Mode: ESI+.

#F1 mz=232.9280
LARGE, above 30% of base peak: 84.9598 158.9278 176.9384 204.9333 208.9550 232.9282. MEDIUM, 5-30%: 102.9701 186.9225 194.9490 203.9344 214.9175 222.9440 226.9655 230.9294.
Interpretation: Reads as inorganic or metal-containing ion. Elutes at 2.5 min.

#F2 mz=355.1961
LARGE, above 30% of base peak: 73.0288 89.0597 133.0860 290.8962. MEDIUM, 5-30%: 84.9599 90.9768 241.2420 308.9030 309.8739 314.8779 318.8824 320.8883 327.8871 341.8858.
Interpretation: C15H31O9+; most likely C15H30O9 as [M+H]+. No structure assigned. Elutes at 2.6 min.
Candidates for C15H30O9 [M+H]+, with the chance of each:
- O=C(O)CCOCCOCCOCCOCCOCCOCCO, p=27%
- O=COCCOCCOCCOCCOCCOCCOCCO (in silico), p=12%
- something else, p=61%
Peak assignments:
- m/z 133.0860 C6H13O3+
- m/z 89.0597 C4H9O2+
- m/z 73.0288 C3H5O2+

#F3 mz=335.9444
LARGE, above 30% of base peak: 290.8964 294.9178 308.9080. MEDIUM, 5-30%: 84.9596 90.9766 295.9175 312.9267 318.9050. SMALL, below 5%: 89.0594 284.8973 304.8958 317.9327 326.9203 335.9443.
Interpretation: Reads as inorganic or metal-containing ion. Elutes at 2.6 min.

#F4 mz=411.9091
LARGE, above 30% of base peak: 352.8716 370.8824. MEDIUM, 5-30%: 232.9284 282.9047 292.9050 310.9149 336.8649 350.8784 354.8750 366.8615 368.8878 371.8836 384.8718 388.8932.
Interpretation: Reads as inorganic or metal-containing ion. Elutes at 2.6 min.

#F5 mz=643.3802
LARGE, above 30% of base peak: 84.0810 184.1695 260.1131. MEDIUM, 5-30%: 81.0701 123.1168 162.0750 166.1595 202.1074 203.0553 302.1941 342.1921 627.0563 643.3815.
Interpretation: By mass alone: 166.1595 C11H20N+, 123.1168 C9H15+, 84.0810 C5H10N+, 81.0701 C6H9+. Commonly read as 84.0810 (lysine or pipecolate immonium), though other structures fit. Elutes at 2.6 min.

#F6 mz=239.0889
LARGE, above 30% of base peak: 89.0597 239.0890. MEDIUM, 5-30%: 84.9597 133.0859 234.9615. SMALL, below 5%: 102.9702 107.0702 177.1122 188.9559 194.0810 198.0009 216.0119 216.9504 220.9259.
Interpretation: Ion formula probably C10H16NaO5+. This spectrum alone may not be enough to confirm it. Elutes at 2.6 min.
Peak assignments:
- m/z 239.0890 precursor
- m/z 133.0859 C6H13O3+
- m/z 89.0597 C4H9O2+

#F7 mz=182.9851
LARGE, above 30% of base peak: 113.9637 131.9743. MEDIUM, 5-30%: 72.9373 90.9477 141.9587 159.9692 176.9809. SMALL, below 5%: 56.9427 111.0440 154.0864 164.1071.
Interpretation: Reads as inorganic or metal-containing ion. Elutes at 2.6 min.

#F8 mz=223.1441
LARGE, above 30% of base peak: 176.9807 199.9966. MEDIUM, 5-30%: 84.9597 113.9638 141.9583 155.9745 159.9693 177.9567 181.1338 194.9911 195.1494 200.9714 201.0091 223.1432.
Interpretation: Ion formula probably C12H19N2O2+. This spectrum alone may not be enough to confirm it. Much of the strong signal is not assigned to this ion. Elutes at 2.6 min.

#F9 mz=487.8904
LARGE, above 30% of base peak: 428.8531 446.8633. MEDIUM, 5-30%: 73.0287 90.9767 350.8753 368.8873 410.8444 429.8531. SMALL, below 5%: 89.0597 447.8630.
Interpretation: Reads as inorganic or metal-containing ion. Elutes at 2.6 min.

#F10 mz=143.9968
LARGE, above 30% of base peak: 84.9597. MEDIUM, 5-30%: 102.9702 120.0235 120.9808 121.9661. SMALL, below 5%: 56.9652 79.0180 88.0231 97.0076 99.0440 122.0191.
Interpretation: Reads as inorganic or metal-containing ion. Elutes at 2.7 min.

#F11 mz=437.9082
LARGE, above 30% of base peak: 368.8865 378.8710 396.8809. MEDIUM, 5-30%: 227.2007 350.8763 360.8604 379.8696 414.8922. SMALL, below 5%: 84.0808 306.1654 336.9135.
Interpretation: Reads as inorganic or metal-containing ion. Elutes at 2.7 min.

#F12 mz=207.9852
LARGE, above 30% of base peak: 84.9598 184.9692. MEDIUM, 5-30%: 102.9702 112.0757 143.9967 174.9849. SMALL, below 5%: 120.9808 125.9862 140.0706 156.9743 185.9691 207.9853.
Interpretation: Reads as inorganic or metal-containing ion. Elutes at 2.7 min.

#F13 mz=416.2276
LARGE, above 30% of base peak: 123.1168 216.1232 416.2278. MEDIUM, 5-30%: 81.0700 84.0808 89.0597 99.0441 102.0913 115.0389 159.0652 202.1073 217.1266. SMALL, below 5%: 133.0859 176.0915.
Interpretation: C20H34NO8+; most likely C20H33NO8 as [M+H]+. No structure assigned. Elutes at 2.7 min.
Candidates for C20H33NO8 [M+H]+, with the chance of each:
- COC(=O)CCC(=O)OCCN1C(C)(C)CC(OC(=O)CCC(=O)O)CC1(C)C (in silico), p=13%
- something else, p=87%
Peak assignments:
- m/z 416.2278 precursor
- m/z 216.1232 C10H18NO4+
- m/z 202.1073 C9H16NO4+
- m/z 176.0915 C7H14NO4+
- m/z 159.0652 C7H11O4+
- m/z 123.1168 C9H15+
- m/z 115.0389 C5H7O3+
- m/z 102.0913 C5H12NO+
- m/z 99.0441 C5H7O2+
- m/z 89.0597 C4H9O2+
- m/z 84.0808 C5H10N+
- m/z 81.0700 C6H9+

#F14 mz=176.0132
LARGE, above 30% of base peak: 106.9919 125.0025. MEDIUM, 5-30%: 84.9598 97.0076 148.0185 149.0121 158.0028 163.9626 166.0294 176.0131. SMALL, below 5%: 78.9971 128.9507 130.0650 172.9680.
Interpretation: Probably not a sample metabolite as such: calcium adduct ion, CaC6H6N3O+. Elutes at 2.7 min.

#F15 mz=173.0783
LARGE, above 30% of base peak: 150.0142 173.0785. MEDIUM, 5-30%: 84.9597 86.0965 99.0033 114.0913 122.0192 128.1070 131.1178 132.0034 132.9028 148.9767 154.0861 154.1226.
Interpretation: Unassigned. Elutes at 2.7 min.

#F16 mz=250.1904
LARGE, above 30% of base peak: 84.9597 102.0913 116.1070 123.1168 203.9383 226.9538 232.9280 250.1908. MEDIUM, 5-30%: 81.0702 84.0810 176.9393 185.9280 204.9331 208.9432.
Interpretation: Ion formula probably C14H24N3O+. This scan alone may not settle the call. Much of the strong signal is not assigned to this ion. Elutes at 2.7 min.

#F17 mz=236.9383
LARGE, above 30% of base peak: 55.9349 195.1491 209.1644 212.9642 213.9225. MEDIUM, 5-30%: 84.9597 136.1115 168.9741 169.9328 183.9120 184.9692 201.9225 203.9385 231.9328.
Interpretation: Reads as inorganic or metal-containing ion. Elutes at 2.7 min.

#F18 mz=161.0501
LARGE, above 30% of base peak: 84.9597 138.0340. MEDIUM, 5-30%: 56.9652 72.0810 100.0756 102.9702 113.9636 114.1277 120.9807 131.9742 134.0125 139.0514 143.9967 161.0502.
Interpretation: Unknown. Elutes at 2.7 min.

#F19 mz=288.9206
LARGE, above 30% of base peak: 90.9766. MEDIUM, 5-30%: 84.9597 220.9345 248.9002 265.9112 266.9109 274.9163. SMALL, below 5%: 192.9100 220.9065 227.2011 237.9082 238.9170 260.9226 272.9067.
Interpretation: Reads as inorganic or metal-containing ion. Elutes at 2.7 min.

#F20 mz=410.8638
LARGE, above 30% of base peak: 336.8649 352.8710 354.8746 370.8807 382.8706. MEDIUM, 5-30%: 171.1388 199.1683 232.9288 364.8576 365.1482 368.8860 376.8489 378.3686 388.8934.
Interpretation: Reads as inorganic or metal-containing ion. Elutes at 2.7 min.

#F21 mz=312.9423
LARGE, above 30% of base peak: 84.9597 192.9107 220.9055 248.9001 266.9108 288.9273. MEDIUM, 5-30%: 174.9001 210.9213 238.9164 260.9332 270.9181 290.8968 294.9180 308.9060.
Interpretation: Reads as inorganic or metal-containing ion. Elutes at 2.7 min.

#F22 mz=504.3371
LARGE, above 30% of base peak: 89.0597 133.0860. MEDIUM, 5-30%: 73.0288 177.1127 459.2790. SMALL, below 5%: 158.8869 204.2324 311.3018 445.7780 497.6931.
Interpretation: [M+NH4]+ of C22H46O11; best candidate, uncertain: CCOCCOCCOCCOCCOCCOCCOCCOCCOCCOCCO. Likely class: Organooxygen compounds. Elutes at 2.7 min.
Candidates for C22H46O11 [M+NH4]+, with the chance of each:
- CCOCCOCCOCCOCCOCCOCCOCCOCCOCCOCCO, p=62%
- OCCOCCOCCOCCOCCCCOCCOCCOCCOCCOCCO, p=3%
- something else, p=35%
Peak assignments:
- m/z 459.2790 C20H43O11+ (C2H7N lost)
- m/z 177.1127 C8H17O4+
- m/z 133.0860 C6H13O3+
- m/z 89.0597 C4H9O2+
- m/z 73.0288 C3H5O2+

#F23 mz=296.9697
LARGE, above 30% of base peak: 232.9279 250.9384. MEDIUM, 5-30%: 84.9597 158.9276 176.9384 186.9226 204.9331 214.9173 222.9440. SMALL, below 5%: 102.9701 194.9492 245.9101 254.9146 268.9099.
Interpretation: Reads as inorganic or metal-containing ion. Elutes at 2.7 min.

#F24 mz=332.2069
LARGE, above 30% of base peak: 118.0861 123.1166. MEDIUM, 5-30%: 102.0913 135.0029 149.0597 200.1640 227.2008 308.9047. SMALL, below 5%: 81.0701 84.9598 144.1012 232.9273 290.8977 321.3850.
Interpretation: Ion formula probably C16H30NO6+. Elutes at 2.8 min.
Peak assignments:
- m/z 227.2008 C14H27O2+
- m/z 200.1640 C11H22NO2+
- m/z 149.0597 C9H9O2+
- m/z 144.1012 C7H14NO2+
- m/z 123.1166 C9H15+
- m/z 118.0861 C5H12NO2+
- m/z 102.0913 C5H12NO+
- m/z 81.0701 C6H9+

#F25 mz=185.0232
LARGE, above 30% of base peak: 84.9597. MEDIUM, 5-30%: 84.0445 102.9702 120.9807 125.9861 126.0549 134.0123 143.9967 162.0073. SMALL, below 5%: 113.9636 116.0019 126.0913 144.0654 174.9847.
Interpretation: Probably not a sample metabolite as such: calcium adduct ion, CaC5H9N2O3+. Elutes at 2.8 min.

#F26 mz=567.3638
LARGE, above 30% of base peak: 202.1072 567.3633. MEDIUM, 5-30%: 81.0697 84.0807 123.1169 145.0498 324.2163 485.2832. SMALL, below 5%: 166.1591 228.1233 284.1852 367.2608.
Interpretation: C30H51N2O8+; most likely C30H50N2O8 as [M+H]+. No structure assigned. Elutes at 2.8 min.
Peak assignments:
- m/z 567.3633 precursor
- m/z 485.2832 C24H41N2O8+ (C6H10 lost)
- m/z 324.2163 C18H30NO4+
- m/z 202.1072 C9H16NO4+
- m/z 145.0498 C6H9O4+
- m/z 123.1169 C9H15+
- m/z 84.0807 C5H10N+
- m/z 81.0697 C6H9+

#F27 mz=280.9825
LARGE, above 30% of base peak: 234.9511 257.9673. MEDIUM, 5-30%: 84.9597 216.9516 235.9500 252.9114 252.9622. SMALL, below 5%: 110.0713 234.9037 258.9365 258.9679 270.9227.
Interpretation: Reads as inorganic or metal-containing ion. Elutes at 2.8 min.

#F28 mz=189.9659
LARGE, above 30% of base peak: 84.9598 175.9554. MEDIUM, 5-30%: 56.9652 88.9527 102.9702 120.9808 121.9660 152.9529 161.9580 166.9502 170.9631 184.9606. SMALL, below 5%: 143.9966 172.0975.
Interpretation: Reads as inorganic or metal-containing ion. Elutes at 2.8 min.

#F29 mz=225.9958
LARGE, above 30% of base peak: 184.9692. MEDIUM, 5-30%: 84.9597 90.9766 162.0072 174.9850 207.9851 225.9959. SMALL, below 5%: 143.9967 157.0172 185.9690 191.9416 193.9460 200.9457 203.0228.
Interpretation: Reads as inorganic or metal-containing ion. Elutes at 2.8 min.

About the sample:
MS platform: Q Exactive
Study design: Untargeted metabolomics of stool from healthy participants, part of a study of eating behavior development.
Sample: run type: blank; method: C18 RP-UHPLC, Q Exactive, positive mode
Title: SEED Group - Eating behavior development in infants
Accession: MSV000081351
